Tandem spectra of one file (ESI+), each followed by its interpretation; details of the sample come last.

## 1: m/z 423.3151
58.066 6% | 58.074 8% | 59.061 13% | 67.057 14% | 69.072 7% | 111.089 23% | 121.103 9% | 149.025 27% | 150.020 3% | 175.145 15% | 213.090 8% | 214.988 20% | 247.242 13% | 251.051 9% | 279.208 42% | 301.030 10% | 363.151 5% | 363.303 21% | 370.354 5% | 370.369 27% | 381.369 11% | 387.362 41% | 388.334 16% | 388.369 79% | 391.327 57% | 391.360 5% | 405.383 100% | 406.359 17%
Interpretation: Small ions: 59.061 C2H7N2+, 58.066 C3H8N+. No confident formula. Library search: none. RT = 251 s

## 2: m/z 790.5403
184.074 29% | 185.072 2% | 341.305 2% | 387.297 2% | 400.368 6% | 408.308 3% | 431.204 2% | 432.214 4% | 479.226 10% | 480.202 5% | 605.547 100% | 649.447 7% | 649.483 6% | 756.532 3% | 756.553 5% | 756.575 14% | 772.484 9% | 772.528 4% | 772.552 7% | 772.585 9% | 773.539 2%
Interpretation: Ion formula probably C45H77NO8P+. Class: Glycerophospholipids. RT = 252 s.
Peak formulas, by exact mass: 772.528: C45H75NO7P+ (H2O lost); 605.547: C39H73O4+; 184.074: C5H15NO4P+

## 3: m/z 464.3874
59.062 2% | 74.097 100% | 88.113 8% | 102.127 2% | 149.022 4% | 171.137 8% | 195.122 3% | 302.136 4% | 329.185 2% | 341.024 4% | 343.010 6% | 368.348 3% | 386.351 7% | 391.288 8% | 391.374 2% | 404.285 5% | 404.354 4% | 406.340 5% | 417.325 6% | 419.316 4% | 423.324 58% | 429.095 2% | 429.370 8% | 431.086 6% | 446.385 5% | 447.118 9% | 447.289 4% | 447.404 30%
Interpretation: Small ions: 88.113 C5H14N+, 74.097 C4H12N+. No confident formula. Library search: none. RT = 254 s

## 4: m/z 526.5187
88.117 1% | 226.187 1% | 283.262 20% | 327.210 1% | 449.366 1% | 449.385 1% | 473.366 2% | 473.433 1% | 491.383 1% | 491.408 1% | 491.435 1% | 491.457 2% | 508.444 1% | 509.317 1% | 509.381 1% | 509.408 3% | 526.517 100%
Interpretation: Candidate ion formulas, none certain: C33H68NO3+ (22% of fragment height). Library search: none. RT = 278 s

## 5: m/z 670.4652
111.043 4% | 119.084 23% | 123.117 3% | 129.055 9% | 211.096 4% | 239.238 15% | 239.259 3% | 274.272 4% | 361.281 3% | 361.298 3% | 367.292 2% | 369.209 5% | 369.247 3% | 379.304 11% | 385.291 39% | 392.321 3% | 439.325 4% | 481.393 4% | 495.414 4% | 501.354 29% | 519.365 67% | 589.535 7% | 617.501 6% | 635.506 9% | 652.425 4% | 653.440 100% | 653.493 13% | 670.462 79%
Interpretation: Ion formula probably C40H64NO7+. RT = 303 s.
Peak formulas, by exact mass: 670.462: C40H64NO7+ precursor; 653.440: C40H61O7+ (NH3 lost); 519.365: C31H51O6+; 501.354: C31H49O5+; 379.304: C20H43O6+; 239.238: C16H31O+; 211.096: C11H15O4+; 129.055: C6H9O3+

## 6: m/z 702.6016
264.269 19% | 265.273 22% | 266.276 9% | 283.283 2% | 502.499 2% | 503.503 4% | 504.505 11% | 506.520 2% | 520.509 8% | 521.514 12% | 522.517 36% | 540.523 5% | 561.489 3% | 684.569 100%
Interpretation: Candidate ion formulas, none certain: C44H80NO5+ (68% of fragment height). If right, neutral C44H76O5, [M+NH4]+. Under C44H80NO5+: main product ions: 520.509 C34H66NO2+, 264.269 C18H34N+. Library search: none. RT = 368 s

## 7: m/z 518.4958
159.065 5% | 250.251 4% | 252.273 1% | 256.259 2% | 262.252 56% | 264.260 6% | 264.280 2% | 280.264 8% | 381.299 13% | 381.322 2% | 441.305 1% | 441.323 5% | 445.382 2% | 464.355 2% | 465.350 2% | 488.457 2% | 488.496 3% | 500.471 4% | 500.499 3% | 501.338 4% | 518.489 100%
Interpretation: Ion formula probably C34H64NO2+. This ion alone may not settle the call. RT = 381 s.
Peak formulas, by exact mass: 518.489: C34H64NO2+ precursor; 280.264: C18H34NO+; 262.252: C18H32N+; 250.251: C17H32N+

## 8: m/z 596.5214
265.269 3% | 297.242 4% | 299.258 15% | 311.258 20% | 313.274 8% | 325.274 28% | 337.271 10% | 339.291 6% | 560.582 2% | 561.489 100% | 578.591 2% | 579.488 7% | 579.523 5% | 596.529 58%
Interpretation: Candidate ion formulas, none certain: C36H70NO5+ (77% of fragment height). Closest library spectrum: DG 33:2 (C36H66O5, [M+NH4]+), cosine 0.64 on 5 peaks; too weak to name it. RT = 439 s

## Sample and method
Sample origin: Mus musculus
Treatment: adipocyte conditioned medium, BSA
Genotype: RAGE knockout
Material: macrophages
Method: QTOF positive mode
Project: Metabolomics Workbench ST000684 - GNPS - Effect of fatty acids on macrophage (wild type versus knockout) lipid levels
Tags: Metabolomics Workbench, ST000684, MS analysis
